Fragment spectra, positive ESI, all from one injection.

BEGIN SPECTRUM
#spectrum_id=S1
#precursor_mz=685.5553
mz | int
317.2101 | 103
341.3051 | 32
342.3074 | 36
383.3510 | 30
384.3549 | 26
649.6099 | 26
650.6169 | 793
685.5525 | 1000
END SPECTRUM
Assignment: Best ion formula, uncertain: C45H74NaO3+. Another ion of the same compound would help confirm this. Elutes at 9.5 min.

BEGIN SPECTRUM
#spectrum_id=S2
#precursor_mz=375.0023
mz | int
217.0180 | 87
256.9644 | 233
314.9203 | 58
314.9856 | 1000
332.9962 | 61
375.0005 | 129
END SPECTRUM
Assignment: Likely inorganic or metal-containing ion. Elutes at 17.1 min.

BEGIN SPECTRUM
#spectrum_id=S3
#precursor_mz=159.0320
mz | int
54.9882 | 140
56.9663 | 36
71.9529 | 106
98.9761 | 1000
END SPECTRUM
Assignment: Likely inorganic or metal-containing ion. Elutes at 18.0 min.

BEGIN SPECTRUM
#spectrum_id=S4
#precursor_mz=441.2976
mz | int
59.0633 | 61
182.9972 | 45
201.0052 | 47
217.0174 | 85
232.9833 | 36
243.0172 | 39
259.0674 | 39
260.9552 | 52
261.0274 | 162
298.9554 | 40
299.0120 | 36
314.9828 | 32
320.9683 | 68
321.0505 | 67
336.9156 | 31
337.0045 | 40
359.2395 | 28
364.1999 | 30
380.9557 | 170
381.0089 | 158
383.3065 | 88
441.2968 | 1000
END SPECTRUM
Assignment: Best ion formula, uncertain: C26H42NaO4+. Another ion of the same compound would help confirm this. Elutes at 17.2 min.

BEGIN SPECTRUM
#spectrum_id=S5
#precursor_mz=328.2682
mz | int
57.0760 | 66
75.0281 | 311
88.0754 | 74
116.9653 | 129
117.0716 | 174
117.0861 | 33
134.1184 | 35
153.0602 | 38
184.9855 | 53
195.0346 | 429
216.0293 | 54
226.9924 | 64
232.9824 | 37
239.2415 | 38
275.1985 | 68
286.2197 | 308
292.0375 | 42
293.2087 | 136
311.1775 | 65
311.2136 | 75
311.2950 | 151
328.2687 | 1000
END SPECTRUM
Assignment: Small ions: 88.0754 C4H10NO+. Elutes at 11.6 min.

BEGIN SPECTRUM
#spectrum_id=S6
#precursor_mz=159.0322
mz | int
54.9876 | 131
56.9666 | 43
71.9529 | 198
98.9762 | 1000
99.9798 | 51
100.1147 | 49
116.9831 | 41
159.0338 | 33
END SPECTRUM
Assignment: Likely inorganic or metal-containing ion. Elutes at 9.6 min.

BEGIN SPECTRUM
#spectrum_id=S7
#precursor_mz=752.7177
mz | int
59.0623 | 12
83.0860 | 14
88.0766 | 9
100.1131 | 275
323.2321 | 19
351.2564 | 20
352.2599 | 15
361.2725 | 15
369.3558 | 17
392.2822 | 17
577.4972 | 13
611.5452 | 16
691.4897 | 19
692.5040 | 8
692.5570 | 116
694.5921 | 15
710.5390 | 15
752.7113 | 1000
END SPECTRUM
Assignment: Small ions: 100.1131 C6H14N+, 83.0860 C6H11+. Elutes at 9.3 min.

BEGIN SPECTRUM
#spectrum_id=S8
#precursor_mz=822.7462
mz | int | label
59.0637 | 10 | 
135.1183 | 11 | 
339.3101 | 13 | 
523.4697 | 240 | C33H63O4+
523.4956 | 25 | 
524.4841 | 10 | 
535.4647 | 21 | 
537.4798 | 17 | 
549.4807 | 310 | 
549.5076 | 114 | 
549.5610 | 13 | C37H73O2+
550.4831 | 16 | 
551.5045 | 187 | C35H67O4+
563.4919 | 11 | 
563.5128 | 11 | 
565.5089 | 11 | 
577.5197 | 188 | C37H69O4+
577.5574 | 11 | 
579.5167 | 14 | 
745.6245 | 15 | 
805.8190 | 26 | 
822.7580 | 1000 | C51H100NO6+ precursor
END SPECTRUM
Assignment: Composition C51H100NO6+; not identified further. Class: Glycerolipids. Elutes at 11.3 min.

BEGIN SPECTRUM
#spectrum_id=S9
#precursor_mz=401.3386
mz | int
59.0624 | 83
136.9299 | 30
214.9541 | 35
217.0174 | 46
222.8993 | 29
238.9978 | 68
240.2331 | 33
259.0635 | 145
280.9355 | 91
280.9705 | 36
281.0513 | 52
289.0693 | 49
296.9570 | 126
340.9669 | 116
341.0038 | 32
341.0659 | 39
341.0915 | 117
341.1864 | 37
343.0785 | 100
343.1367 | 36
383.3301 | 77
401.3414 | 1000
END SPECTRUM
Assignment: Best ion formula, uncertain: C27H45O2+. This scan alone may not settle the call. Elutes at 14.2 min.

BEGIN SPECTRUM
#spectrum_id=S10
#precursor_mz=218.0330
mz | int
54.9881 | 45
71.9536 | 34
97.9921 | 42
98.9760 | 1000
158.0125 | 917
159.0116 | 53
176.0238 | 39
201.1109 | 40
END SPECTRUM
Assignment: Probably not a sample metabolite as such: calcium adduct ion, CaC6H12NO5+. Elutes at 17.6 min.

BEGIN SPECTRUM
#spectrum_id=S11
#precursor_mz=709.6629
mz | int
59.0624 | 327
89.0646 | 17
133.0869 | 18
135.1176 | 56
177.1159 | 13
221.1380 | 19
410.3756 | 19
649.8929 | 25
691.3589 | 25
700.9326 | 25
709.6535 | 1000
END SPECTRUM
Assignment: Small ions: 135.1176 C10H15+, 133.0869 C6H13O3+. Elutes at 11.0 min.

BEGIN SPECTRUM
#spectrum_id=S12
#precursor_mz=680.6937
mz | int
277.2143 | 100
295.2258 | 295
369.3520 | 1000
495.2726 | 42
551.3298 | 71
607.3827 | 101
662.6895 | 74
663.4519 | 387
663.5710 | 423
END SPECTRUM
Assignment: Composition C44H90NO3+; not identified further. This scan alone may not settle the call. Elutes at 9.5 min.

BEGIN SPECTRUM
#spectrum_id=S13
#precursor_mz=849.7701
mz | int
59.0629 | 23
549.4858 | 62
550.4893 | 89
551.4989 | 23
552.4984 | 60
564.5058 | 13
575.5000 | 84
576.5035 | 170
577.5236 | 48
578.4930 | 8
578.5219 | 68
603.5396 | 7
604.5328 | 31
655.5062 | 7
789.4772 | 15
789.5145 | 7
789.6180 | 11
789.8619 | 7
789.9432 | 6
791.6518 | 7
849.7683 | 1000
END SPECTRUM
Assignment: Best ion formula, uncertain: C53H102NO6+. What was isolated is the M+1 isotope of that ion. Elutes at 14.6 min.

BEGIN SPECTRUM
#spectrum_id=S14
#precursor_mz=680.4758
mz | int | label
439.2003 | 60 | 
495.2697 | 225 | C30H40O4P+
551.3270 | 186 | C34H48O4P+
551.3685 | 35 | 
607.3903 | 422 | C38H56O4P+
663.4541 | 1000 | C42H64O4P+
680.4813 | 154 | C42H67NO4P+ precursor
END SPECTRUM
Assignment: Likely Tris(2,4-di-tert-butylphenyl)phosphate, CC(C)(C)c1ccc(OP(=O)(Oc2ccc(C(C)(C)C)cc2C(C)(C)C)Oc2ccc(C(C)(C)C)cc2C(C)(C)C)c(C(C)(C)C)c1 or a close isomer (C42H63O4P, [M+NH4]+). Class: Organic phosphoric acids and derivatives. Elutes at 18.2 min.
Ranked candidates for C42H63O4P [M+NH4]+: Tris(2,4-di-tert-butylphenyl)phosphate, CC(C)(C)c1ccc(OP(=O)(Oc2ccc(C(C)(C)C)cc2C(C)(C)C)Oc2ccc(C(C)(C)C)cc2C(C)(C)C)c(C(C)(C)C)c1, p=36%; tris(3,5-ditert-butylphenyl) phosphate, CC(C)(C)c1cc(OP(=O)(Oc2cc(C(C)(C)C)cc(C(C)(C)C)c2)Oc2cc(C(C)(C)C)cc(C(C)(C)C)c2)cc(C(C)(C)C)c1, p=4%; none of these, p=60%

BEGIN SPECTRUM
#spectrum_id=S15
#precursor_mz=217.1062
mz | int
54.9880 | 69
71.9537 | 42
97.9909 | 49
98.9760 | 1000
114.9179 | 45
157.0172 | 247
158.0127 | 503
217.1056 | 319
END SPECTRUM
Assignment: Best ion formula, uncertain: C10H17O5+. The call may need more than this one scan. Elutes at 18.7 min.

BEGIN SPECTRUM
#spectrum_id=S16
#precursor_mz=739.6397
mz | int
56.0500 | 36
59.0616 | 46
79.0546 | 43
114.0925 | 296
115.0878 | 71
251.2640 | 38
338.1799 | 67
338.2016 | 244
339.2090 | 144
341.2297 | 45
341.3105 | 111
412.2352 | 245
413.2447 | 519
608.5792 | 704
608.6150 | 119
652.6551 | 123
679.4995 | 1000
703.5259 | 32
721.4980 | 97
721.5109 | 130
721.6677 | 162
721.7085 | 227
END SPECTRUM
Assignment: Small ions: 115.0878 C5H11N2O+, 114.0925 C6H12NO+. Elutes at 8.9 min.

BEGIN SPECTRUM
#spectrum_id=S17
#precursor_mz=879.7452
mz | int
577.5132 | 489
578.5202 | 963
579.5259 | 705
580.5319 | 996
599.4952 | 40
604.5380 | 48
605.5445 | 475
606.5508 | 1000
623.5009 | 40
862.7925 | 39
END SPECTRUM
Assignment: Best ion formula, uncertain: C55H100NaO6+. Another ion of the same compound would help confirm this. Elutes at 11.1 min.

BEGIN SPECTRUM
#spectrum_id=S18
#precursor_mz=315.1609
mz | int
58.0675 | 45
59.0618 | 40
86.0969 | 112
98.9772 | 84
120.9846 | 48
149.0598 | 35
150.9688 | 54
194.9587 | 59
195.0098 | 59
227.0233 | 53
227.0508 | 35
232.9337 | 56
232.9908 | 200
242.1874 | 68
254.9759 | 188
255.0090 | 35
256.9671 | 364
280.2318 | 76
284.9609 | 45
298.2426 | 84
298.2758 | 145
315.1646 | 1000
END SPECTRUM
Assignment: Best ion formula, uncertain: C19H24ClN2+. Elutes at 14.8 min.

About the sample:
Source: Homo sapiens
Clinical group: bipolar disorder (type I)
Method: positive mode QTOF
Material: fasted plasma
Title: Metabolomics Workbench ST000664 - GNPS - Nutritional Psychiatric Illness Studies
